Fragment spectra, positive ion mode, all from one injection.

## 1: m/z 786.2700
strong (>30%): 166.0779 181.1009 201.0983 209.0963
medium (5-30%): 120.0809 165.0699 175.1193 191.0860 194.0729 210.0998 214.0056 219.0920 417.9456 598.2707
By mass alone: 120.0809 C8H10N+. Formula: undetermined. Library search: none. Elutes at 11.7 min.

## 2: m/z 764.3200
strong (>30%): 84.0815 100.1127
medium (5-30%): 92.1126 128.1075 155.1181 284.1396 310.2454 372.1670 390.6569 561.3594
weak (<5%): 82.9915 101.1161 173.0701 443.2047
By mass alone: 128.1075 C7H14NO+, 100.1127 C6H14N+, 84.0815 C5H10N+. Formula: undetermined. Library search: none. Elutes at 12.4 min.

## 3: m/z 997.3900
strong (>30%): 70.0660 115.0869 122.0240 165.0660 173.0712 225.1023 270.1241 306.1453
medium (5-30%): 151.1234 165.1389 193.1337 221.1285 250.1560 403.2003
By mass alone: 165.1389 C10H17N2+, 151.1234 C9H15N2+, 115.0869 C5H11N2O+, 70.0660 C4H8N+. Formula: undetermined. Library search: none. Elutes at 12.9 min.

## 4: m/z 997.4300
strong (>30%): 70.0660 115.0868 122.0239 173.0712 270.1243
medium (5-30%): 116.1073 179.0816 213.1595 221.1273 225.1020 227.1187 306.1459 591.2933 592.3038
By mass alone: 116.1073 C6H14NO+, 115.0868 C5H11N2O+, 70.0660 C4H8N+. Formula: undetermined. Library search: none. Elutes at 13.1 min.

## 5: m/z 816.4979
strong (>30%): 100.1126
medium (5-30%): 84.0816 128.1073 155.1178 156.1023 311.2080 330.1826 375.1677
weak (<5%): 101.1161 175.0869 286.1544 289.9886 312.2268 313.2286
Best ion formula, uncertain: C40H66N9O9+. Another ion of the same compound would help confirm this. Estimated probability 0.75. Elutes at 13.1 min.
Peak assignments: 84.0816 C5H10N+; 100.1126 C6H14N+; 128.1073 C7H14NO+; 155.1178 C8H15N2O+; 156.1023 C8H14NO2+; 175.0869 C10H11N2O+; 286.1544 C12H16N9+; 330.1826 C18H24N3O3+

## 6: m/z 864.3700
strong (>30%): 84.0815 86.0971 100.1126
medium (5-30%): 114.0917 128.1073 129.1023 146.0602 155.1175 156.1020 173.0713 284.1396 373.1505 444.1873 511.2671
By mass alone: 128.1073 C7H14NO+, 114.0917 C6H12NO+, 100.1126 C6H14N+, 86.0971 C5H12N+, 84.0815 C5H10N+. Formula: undetermined. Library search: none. Elutes at 13.2 min.

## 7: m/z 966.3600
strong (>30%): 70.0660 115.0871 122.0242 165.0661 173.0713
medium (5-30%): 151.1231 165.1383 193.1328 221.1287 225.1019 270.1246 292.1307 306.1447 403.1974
By mass alone: 151.1231 C9H15N2+, 115.0871 C5H11N2O+, 70.0660 C4H8N+. Formula: undetermined. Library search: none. Elutes at 13.2 min.

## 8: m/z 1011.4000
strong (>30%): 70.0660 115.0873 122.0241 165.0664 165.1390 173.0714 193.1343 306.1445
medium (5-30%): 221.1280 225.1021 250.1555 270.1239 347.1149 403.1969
By mass alone: 165.1390 C10H17N2+, 115.0873 C5H11N2O+, 70.0660 C4H8N+. Formula: undetermined. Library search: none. Elutes at 13.2 min.

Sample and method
Source: Theonella swinhoei
Acquired on: Q Exactive
Preparation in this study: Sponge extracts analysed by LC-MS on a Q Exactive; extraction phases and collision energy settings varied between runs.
Dataset: Theonella swinhoei (white chemotype)
MassIVE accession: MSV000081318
